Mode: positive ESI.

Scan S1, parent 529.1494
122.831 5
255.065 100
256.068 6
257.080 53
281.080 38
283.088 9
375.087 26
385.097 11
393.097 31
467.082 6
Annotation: Tentative composition C30H25O9+. Retention time: 653 s.
Candidates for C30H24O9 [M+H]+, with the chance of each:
- Mahuannin D, Oc1ccc(C2Oc3c(c(O)cc4c3C3CC(c5ccc(O)cc5)(Oc5cc(O)cc(O)c53)O4)CC2O)cc1 0.17
- not listed 0.83
Peaks:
- 255.065: C15H11O4+
- 257.080: C15H13O4+
- 281.080: C17H13O4+

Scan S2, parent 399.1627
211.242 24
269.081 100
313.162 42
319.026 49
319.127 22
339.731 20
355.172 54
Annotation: Losses from the precursor: CO2 to 355.172, C3H2O3 to 313.162. No confident formula. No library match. Retention time: 660 s.

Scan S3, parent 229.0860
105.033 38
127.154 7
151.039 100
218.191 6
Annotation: [M+H]+ of C14H12O3; a weak lead is oxybenzone, COc1ccc(C(=O)c2ccccc2)c(O)c1 or something close to it. Retention time: 661 s.
Candidates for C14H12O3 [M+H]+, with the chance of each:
- oxybenzone, COc1ccc(C(=O)c2ccccc2)c(O)c1 0.48
- (2-hydroxy-5-methoxyphenyl)-phenylmethanone, COc1ccc(O)c(C(=O)c2ccccc2)c1 0.09
- not listed 0.43
Peaks:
- 105.033: C7H5O+ loss of C7H8O2
- 151.039: C8H7O3+ loss of C6H6

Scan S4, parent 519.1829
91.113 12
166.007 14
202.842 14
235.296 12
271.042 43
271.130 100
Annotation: Tentative composition C24H32NaO11+. This scan alone may not settle the call. Retention time: 664 s.
Peaks:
- 271.042: C9H12NaO8+
- 271.130: C15H20NaO3+

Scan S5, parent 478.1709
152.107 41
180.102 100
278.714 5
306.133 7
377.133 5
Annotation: Tentative composition C23H28NO10+. Retention time: 678 s.
Peaks:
- 152.107: C9H14NO+
- 180.102: C10H14NO2+
- 306.133: C16H20NO5+ loss of C7H8O5

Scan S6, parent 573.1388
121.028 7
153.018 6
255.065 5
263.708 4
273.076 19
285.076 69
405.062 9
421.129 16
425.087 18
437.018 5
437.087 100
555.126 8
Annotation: Ion formula C31H25O11+; adduct and structure open. Retention time: 685 s.

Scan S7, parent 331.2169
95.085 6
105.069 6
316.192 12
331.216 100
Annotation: Ion C23H27N2+, likely [M+H]+ of C23H26N2; structure open. Retention time: 687 s.
Peaks:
- 95.085: C7H11+
- 105.069: C8H9+
- 316.192: C22H24N2+•
- 331.216: precursor

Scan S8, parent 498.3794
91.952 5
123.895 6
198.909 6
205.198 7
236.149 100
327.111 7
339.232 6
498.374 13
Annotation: Formula candidates: C28H52NO6+ (score 0.28, explains 41%). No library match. Retention time: 922 s.

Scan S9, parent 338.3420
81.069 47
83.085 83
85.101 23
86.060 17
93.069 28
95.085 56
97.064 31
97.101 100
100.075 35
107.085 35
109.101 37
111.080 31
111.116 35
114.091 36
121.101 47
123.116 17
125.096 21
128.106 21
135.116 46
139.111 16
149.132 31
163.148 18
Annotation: Ion C22H44NO+, likely [M+H]+ of C22H43NO; structure open. Class: Fatty Acyls. Retention time: 1036 s.
Peaks:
- 81.069: C6H9+
- 83.085: C6H11+
- 85.101: C6H13+
- 86.060: C4H8NO+
- 93.069: C7H9+
- 95.085: C7H11+
- 97.064: C6H9O+
- 97.101: C7H13+
- 100.075: C5H10NO+
- 107.085: C8H11+
- 109.101: C8H13+
- 111.080: C7H11O+
- 111.116: C8H15+
- 114.091: C6H12NO+
- 121.101: C9H13+
- 123.116: C9H15+
- 125.096: C8H13O+
- 128.106: C7H14NO+
- 135.116: C10H15+
- 139.111: C9H15O+ loss of C13H29N
- 149.132: C11H17+ loss of C11H27NO
- 163.148: C12H19+ loss of C10H25NO

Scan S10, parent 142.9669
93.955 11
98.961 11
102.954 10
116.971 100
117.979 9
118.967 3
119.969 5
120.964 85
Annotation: Likely inorganic or metal-containing ion. Retention time: 1038 s.

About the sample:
Sample origin: Sorghum bicolor
Mass spectrometer: Orbitrap Fusion
Study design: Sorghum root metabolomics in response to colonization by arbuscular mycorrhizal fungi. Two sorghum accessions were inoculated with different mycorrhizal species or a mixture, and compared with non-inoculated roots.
Sample: method: HSS T3 reversed-phase LC, positive ESI, Orbitrap Fusion; material: root; strain: accession PI56
Project: Sorghum Root Metabolomics
